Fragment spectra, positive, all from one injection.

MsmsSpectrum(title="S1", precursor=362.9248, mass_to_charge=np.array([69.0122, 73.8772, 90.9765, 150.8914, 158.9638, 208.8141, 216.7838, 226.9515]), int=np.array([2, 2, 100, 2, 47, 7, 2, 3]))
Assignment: Reads as salt cluster ion (C5H5O10Na6+). Retention time: 1322 s.

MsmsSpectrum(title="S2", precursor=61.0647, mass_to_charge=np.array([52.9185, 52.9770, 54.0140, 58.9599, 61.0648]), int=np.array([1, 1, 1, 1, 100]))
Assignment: Likely formula C3H8O ([M+H]+, ion C3H9O+). Retention time: 1322 s.

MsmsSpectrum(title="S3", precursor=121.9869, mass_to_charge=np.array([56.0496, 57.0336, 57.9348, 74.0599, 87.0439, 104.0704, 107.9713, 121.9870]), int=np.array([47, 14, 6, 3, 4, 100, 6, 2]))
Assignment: Reads as inorganic or metal-containing ion. This scan alone may not settle the call. Retention time: 1325 s.

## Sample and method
Mass spectrometer: Q Exactive HF
Study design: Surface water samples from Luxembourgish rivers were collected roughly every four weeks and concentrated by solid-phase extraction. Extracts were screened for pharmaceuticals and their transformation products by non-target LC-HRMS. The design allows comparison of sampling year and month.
Material: river surface water
Extract: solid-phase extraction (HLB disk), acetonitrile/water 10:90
Method: LC-HRMS Q Exactive HF, positive mode
Setting: river, Luxembourg monitoring
Title: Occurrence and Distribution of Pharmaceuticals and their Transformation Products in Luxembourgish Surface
